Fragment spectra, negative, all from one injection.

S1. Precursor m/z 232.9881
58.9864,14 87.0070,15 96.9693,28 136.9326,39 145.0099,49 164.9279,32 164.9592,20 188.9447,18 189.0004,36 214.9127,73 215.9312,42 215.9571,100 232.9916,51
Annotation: Reads as inorganic or metal-containing ion. Estimated probability 0.65. The spectrum may be mixed. tR 2.9 min. CE 40.

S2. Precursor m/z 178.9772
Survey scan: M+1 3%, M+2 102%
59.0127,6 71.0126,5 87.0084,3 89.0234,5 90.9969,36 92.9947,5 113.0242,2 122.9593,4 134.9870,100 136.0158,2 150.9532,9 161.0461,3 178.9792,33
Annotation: Losses from the precursor: CO2 to 134.9870. No confident formula. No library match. tR 2.9 min. CE 40.

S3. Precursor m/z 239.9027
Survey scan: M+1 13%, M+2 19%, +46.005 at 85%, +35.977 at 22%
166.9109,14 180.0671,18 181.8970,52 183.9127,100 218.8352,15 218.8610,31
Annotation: Reads as inorganic or metal-containing ion. Estimated probability 0.80. tR 2.9 min. CE 40.

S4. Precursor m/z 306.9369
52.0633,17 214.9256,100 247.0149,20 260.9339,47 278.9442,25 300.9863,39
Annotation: Reads as inorganic or metal-containing ion. Estimated probability 0.80. The spectrum may be mixed. tR 2.9 min. CE 40.

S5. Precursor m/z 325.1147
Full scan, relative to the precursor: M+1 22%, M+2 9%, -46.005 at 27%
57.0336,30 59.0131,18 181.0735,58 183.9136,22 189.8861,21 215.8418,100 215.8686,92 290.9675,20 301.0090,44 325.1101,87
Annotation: Tentative composition C12H21O10-. This scan alone may not settle the call. Some main peaks are unassigned, so the spectrum may be mixed. tR 2.9 min. CE 40.

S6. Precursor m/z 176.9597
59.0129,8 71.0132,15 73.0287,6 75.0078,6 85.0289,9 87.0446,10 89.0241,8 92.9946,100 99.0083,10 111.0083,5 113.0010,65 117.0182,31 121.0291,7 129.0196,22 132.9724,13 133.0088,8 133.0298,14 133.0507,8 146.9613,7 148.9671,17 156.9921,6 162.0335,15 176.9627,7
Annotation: No confident formula. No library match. The spectrum may be mixed. tR 2.9 min. CE 40.

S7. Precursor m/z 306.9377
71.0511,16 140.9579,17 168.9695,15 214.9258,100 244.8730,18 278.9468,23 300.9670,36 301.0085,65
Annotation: Reads as inorganic or metal-containing ion. Estimated probability 0.65. The spectrum may be mixed. tR 2.9 min. CE 40.

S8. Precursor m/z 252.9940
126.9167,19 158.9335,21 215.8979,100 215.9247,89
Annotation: Reads as inorganic or metal-containing ion. Estimated probability 0.65. The spectrum may be mixed. tR 2.9 min. CE 40.

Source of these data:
Source: Triticum aestivum
MS platform: Thermo Q Exactive HF-X Orbitrap
Preparation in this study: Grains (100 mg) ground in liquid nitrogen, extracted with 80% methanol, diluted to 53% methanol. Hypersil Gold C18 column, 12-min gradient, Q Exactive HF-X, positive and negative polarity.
Method: negative polarity, C18
Strain: Zhoumai 22
Extract: 80% methanol
Material: grain
Sample metadata: chromatography: Reversed phase; Thermo Hypersil GOLD C18 (100 x 2.1mm, 1.9um)
Data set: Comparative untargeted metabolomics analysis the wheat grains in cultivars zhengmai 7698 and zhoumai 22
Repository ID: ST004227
